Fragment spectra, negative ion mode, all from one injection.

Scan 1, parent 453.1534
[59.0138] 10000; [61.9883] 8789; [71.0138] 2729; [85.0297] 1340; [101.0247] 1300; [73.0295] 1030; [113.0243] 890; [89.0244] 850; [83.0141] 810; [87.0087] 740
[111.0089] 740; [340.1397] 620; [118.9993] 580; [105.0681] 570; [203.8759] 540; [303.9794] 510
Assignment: By mass alone: 113.0243 C5H5O3-, 111.0089 C5H3O3-, 101.0247 C4H5O3-, 89.0244 C3H5O3-, 87.0087 C3H3O3-, 85.0297 C4H5O2-, 83.0141 C4H3O2-, 73.0295 C3H5O2-, 71.0138 C3H3O2-, 59.0138 C2H3O2-. CE 27.5.

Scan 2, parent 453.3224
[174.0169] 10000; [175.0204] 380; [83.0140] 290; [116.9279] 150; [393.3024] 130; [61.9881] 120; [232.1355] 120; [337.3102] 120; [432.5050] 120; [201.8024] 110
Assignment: Ion formula probably C26H45O6-. Confidence 0.74. CE 27.5.
Fragment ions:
  174.0169 = C6H6O6-•

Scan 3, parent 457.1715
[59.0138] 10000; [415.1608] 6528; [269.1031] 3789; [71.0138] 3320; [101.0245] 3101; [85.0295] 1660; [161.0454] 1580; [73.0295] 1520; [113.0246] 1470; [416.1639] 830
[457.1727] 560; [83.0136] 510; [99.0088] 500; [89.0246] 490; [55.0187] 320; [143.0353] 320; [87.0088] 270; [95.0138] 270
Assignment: Tentatively CC(=O)OC1C(OCc2ccccc2)OC(CO)C(O)C1OC1OC(C)C(O)C(O)C1O or a related isomer (C21H30O11, [M-H]-). Likely class: Organooxygen compounds. Confidence 0.50. CE 27.5.
Fragment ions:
  59.0138 = C2H3O2-
  71.0138 = C3H3O2-
  73.0295 = C3H5O2-
  83.0136 = C4H3O2-
  85.0295 = C4H5O2-
  89.0246 = C3H5O3-
  99.0088 = C4H3O3-
  101.0245 = C4H5O3-
  113.0246 = C5H5O3-
  161.0454 = C6H9O5-
  269.1031 = C13H17O6-
  415.1608 = C19H27O10- loss of C2H2O
  457.1727 = precursor

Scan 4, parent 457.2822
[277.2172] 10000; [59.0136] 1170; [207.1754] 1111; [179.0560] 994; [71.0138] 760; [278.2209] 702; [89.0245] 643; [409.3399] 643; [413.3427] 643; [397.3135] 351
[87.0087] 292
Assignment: Ion formula probably C24H41O8-. Likely class: Fatty Acyls. Confidence 0.76. CE 27.5.
Fragment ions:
  59.0136 = C2H3O2-
  71.0138 = C3H3O2-
  89.0245 = C3H5O3-
  179.0560 = C6H11O6-
  207.1754 = C14H23O-
  277.2172 = C18H29O2-
Candidates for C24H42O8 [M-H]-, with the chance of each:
  CCC=CCC=CCC=CCCCCCCCC(=O)OC(O)C(O)C(O)C(O)C(O)CO 0.45
  not listed 0.55

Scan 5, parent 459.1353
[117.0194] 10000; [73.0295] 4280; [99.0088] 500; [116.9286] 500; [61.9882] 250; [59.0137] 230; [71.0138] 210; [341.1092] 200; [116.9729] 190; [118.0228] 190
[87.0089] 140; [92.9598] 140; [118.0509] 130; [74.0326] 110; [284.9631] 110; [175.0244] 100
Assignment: Ion formula probably C16H27O15-. Confidence 0.76. CE 27.5.
Fragment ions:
  73.0295 = C3H5O2-
  99.0088 = C4H3O3-
  117.0194 = C4H5O4-

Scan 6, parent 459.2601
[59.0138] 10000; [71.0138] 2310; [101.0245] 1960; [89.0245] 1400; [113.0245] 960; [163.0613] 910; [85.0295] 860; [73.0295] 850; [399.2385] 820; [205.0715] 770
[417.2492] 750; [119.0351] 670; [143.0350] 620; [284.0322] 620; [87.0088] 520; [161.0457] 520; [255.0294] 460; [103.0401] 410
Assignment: C23H39O9-; most likely C23H40O9 as [M-H]-. No structure assigned. Confidence 0.71. CE 27.5.
Fragment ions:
  59.0138 = C2H3O2-
  71.0138 = C3H3O2-
  73.0295 = C3H5O2-
  85.0295 = C4H5O2-
  87.0088 = C3H3O3-
  89.0245 = C3H5O3-
  101.0245 = C4H5O3-
  103.0401 = C4H7O3-
  113.0245 = C5H5O3-
  119.0351 = C4H7O4-
  143.0350 = C6H7O4-
  161.0457 = C6H9O5-
  163.0613 = C6H11O5-
  205.0715 = C8H13O6-
  417.2492 = C21H37O8- loss of C2H2O

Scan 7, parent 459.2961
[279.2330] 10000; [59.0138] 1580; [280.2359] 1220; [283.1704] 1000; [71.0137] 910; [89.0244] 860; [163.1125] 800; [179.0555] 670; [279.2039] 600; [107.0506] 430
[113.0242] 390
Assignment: C24H43O8-; most likely C24H44O8 as [M-H]-. No structure assigned. Likely class: Fatty Acyls. Confidence 0.77. CE 27.5.
Fragment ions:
  59.0138 = C2H3O2-
  71.0137 = C3H3O2-
  89.0244 = C3H5O3-
  107.0506 = C7H7O-
  163.1125 = C11H15O-
  279.2330 = C18H31O2-
Candidates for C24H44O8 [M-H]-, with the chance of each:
  CCCCCC=CCC=CCCCCCCCC(=O)OC(O)C(O)C(O)C(O)C(O)CO 0.43
  not listed 0.57

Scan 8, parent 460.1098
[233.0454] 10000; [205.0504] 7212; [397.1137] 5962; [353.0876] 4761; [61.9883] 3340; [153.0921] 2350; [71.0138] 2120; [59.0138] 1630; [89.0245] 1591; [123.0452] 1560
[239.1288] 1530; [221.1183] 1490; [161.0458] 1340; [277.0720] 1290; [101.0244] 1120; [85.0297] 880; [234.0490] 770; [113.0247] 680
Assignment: By mass alone: 161.0458 C6H9O5-, 123.0452 C7H7O2-, 113.0247 C5H5O3-, 101.0244 C4H5O3-, 89.0245 C3H5O3-, 85.0297 C4H5O2-, 71.0138 C3H3O2-, 59.0138 C2H3O2-. Often a marker: 89.0245 (lactate); isomers are possible. CE 27.5.

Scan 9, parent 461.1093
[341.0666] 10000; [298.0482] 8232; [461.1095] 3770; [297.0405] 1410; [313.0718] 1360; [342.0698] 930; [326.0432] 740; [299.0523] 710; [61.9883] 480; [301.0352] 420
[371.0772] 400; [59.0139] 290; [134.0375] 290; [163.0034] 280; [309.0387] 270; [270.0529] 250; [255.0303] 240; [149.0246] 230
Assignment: [M-H]- of C22H22O11; probably Swertiajaponin, COc1cc2oc(-c3ccc(O)c(O)c3)cc(=O)c2c(O)c1C1OC(CO)C(O)C(O)C1O or a near isomer. Likely class: Flavonoids. Confidence 0.77. CE 27.5.
Fragment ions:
  297.0405 = C16H9O6-
  298.0482 = C16H10O6-•
  301.0352 = C15H9O7-
  313.0718 = C17H13O6-
  341.0666 = C18H13O7-
  371.0772 = C19H15O8- loss of C3H6O3
  461.1095 = precursor

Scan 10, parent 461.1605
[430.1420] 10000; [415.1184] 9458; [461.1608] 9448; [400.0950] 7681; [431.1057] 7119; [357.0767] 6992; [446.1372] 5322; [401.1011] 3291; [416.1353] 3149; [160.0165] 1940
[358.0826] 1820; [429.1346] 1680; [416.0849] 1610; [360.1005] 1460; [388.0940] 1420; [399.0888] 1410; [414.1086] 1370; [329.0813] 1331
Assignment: C27H25O7-; most likely C27H26O7 as [M-H]-. No structure assigned. Confidence 0.78. CE 27.5.
Fragment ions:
  357.0767 = C22H13O5-
  360.1005 = C22H16O5-•
  399.0888 = C24H15O6- loss of C3H10O
  400.0950 = C24H16O6-•
  429.1346 = C26H21O6- loss of CH4O
  430.1420 = C26H22O6-•
  446.1372 = C26H22O7-•
  461.1608 = precursor
Candidates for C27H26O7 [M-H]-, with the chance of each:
  COc1cc(C2Oc3cc4c(cc3C2COC(C)=O)-c2c(cc(O)cc2OC)CC4)ccc1O 0.21
  not listed 0.79

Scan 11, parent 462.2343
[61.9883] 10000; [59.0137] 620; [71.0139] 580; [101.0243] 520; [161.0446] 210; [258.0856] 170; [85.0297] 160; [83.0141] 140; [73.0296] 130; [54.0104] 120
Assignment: By mass alone: 101.0243 C4H5O3-, 71.0139 C3H3O2-, 59.0137 C2H3O2-. CE 27.5.

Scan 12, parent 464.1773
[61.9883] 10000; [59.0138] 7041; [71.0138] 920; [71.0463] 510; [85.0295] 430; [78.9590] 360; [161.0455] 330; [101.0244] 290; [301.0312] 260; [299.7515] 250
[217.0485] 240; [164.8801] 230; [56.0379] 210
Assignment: By mass alone: 71.0138 C3H3O2-, 59.0138 C2H3O2-. CE 27.5.

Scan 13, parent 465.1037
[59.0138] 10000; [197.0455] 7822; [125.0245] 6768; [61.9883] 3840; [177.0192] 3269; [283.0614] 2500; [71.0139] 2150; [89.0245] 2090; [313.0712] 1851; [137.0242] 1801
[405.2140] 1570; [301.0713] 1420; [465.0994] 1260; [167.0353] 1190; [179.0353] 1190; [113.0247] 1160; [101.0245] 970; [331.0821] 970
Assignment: Ion formula probably C21H21O12-. Confidence 0.83. CE 27.5.
Fragment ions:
  59.0138 = C2H3O2-
  71.0139 = C3H3O2-
  89.0245 = C3H5O3-
  101.0245 = C4H5O3-
  113.0247 = C5H5O3-
  125.0245 = C6H5O3-
  137.0242 = C7H5O3-
  167.0353 = C8H7O4-
  177.0192 = C9H5O4-
  179.0353 = C9H7O4-
  197.0455 = C9H9O5-
  283.0614 = C16H11O5-

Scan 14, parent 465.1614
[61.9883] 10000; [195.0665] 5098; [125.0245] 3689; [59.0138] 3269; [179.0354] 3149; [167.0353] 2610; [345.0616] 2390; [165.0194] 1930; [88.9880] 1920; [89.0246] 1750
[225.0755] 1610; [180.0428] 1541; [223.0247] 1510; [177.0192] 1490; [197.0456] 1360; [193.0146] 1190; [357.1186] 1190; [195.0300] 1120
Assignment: Ion formula probably C19H29O13-. Confidence 0.57. CE 27.5.
Fragment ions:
  59.0138 = C2H3O2-
  88.9880 = C2HO4-
  89.0246 = C3H5O3-
  125.0245 = C6H5O3-
  165.0194 = C8H5O4-
  167.0353 = C8H7O4-
  177.0192 = C9H5O4-
  179.0354 = C9H7O4-
  180.0428 = C9H8O4-•
  193.0146 = C9H5O5-
  195.0300 = C9H7O5-
  195.0665 = C10H11O4-
  197.0456 = C9H9O5-
  223.0247 = C10H7O6-

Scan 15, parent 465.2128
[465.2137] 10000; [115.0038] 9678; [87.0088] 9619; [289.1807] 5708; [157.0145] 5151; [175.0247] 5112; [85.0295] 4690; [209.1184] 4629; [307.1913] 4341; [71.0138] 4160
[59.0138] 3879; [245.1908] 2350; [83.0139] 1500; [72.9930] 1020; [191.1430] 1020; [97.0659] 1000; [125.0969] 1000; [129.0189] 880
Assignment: C24H33O9-; most likely C24H34O9 as [M-H]-. No structure assigned. Confidence 0.72. CE 27.5.
Fragment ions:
  59.0138 = C2H3O2-
  71.0138 = C3H3O2-
  72.9930 = C2HO3-
  83.0139 = C4H3O2-
  85.0295 = C4H5O2-
  87.0088 = C3H3O3-
  97.0659 = C6H9O-
  115.0038 = C4H3O4-
  125.0969 = C8H13O-
  129.0189 = C5H5O4-
  157.0145 = C6H5O5-
  175.0247 = C6H7O6-
  209.1184 = C12H17O3-
  245.1908 = C17H25O-
  289.1807 = C18H25O3-
  307.1913 = C18H27O4-
  465.2137 = precursor

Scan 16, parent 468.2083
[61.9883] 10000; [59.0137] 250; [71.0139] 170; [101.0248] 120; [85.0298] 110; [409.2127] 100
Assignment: Tentative formulas, best first: C19H34NO12- (94% of fragment height). CE 27.5.

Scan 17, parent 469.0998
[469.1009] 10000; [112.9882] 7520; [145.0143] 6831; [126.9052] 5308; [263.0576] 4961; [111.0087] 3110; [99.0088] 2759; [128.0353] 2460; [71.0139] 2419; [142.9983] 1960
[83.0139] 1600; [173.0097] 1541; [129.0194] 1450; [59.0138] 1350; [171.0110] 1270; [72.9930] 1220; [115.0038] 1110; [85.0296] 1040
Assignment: By mass alone: 173.0097 C6H5O6-, 129.0194 C5H5O4-, 128.0353 C5H6NO3-, 115.0038 C4H3O4-, 111.0087 C5H3O3-, 99.0088 C4H3O3-, 85.0296 C4H5O2-, 83.0139 C4H3O2-, 72.9930 C2HO3-, 71.0139 C3H3O2-, 59.0138 C2H3O2-. CE 27.5.

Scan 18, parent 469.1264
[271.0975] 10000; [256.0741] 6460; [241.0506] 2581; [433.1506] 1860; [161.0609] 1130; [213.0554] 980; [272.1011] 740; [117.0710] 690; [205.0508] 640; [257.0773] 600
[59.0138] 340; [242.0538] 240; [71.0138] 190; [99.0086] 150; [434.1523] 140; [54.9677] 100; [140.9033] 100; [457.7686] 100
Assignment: Precursor loses HCl to 433.1506. By mass alone: 117.0710 C9H9-. CE 27.5.

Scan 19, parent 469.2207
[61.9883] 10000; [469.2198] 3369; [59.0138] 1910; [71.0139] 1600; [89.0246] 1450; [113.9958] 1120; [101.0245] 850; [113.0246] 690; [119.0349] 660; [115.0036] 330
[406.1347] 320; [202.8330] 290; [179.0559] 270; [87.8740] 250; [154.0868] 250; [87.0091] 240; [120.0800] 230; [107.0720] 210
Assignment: By mass alone: 113.0246 C5H5O3-, 101.0245 C4H5O3-, 89.0246 C3H5O3-, 71.0139 C3H3O2-, 59.0138 C2H3O2-. CE 27.5.

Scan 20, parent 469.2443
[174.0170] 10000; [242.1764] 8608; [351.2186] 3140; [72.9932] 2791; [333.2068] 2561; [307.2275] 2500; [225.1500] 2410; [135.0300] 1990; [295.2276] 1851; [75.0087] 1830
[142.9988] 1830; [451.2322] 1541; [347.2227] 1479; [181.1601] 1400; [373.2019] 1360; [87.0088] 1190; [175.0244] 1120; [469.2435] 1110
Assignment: C24H37O9-; most likely C24H38O9 as [M-H]-. No structure assigned. Confidence 0.84. CE 27.5.
Fragment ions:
  72.9932 = C2HO3-
  75.0087 = C2H3O3-
  87.0088 = C3H3O3-
  135.0300 = C4H7O5-
  142.9988 = C5H3O5-
  174.0170 = C6H6O6-•
  175.0244 = C6H7O6-
  181.1601 = C12H21O-
  225.1500 = C13H21O3-
  347.2227 = C21H31O4-
  351.2186 = C20H31O5-
  373.2019 = C22H29O5- loss of C2H8O4
  469.2435 = precursor

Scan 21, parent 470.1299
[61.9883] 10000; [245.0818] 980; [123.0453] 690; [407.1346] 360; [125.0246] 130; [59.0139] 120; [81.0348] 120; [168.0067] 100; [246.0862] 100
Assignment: Tentative formulas, best first: C20H24NO12- (96% of fragment height). Under C20H24NO12-: main product ions: 245.0818 C14H13O4-, 123.0453 C7H7O2-. CE 27.5.

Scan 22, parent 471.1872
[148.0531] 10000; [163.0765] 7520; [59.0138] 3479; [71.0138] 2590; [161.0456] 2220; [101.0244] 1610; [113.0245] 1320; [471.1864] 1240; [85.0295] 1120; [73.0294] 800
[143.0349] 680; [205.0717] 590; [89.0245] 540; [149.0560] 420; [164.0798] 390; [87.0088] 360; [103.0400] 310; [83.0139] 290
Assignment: Tentatively C=CCc1ccc(OC2OC(CO)C(O)C(O)C2OC2OC(C)C(O)C(O)C2O)c(OC)c1 or a related isomer (C22H32O11, [M-H]-). Confidence 0.51. CE 27.5.
Fragment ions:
  59.0138 = C2H3O2-
  71.0138 = C3H3O2-
  73.0294 = C3H5O2-
  85.0295 = C4H5O2-
  89.0245 = C3H5O3-
  101.0244 = C4H5O3-
  113.0245 = C5H5O3-
  143.0349 = C6H7O4-
  148.0531 = C9H8O2-•
  161.0456 = C6H9O5-
  163.0765 = C10H11O2-
  205.0717 = C8H13O6-
  471.1864 = precursor
Candidates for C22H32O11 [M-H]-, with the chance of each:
  C=CCc1ccc(OC2OC(CO)C(O)C(O)C2OC2OC(C)C(O)C(O)C2O)c(OC)c1 0.12
  Eugenol rutinoside, C=CCc1ccc(OC2OC(COC3OC(C)C(O)C(O)C3O)C(O)C(O)C2O)c(OC)c1 0.04
  not listed 0.84

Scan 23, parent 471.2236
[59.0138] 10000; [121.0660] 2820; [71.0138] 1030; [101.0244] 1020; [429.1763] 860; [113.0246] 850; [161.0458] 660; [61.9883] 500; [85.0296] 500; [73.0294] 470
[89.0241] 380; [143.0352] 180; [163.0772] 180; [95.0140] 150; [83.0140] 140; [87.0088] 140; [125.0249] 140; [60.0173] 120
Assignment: C23H35O10-; most likely C23H36O10 as [M-H]-. No structure assigned. Confidence 0.73. CE 27.5.
Fragment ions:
  59.0138 = C2H3O2-
  71.0138 = C3H3O2-
  73.0294 = C3H5O2-
  85.0296 = C4H5O2-
  101.0244 = C4H5O3-
  113.0246 = C5H5O3-
  121.0660 = C8H9O-
  161.0458 = C6H9O5-

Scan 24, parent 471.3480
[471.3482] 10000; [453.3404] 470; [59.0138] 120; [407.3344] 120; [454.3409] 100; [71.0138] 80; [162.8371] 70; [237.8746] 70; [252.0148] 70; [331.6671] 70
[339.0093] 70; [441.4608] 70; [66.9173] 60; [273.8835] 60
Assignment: C30H47O4-; most likely C30H48O4 as [M-H]-. No structure assigned. CE 27.5.

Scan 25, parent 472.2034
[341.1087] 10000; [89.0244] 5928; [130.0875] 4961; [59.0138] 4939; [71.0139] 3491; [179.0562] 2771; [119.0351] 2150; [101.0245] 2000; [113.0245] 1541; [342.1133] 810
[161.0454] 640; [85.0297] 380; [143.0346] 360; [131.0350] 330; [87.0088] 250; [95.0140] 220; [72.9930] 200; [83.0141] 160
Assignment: By mass alone: 130.0875 C6H12NO2-, 119.0351 C4H7O4-, 113.0245 C5H5O3-, 101.0245 C4H5O3-, 89.0244 C3H5O3-, 71.0139 C3H3O2-, 59.0138 C2H3O2-. Often a marker: 113.0245 (hexuronic acid or hexose fragment), 89.0244 (lactate); isomers are possible. CE 27.5.

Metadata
Species named by the depositors: Arundina graminifolia
Instrument: Q Exactive
Project: Reference metabolome of Arundina graminifolia, several tissues, redundant spectra removed
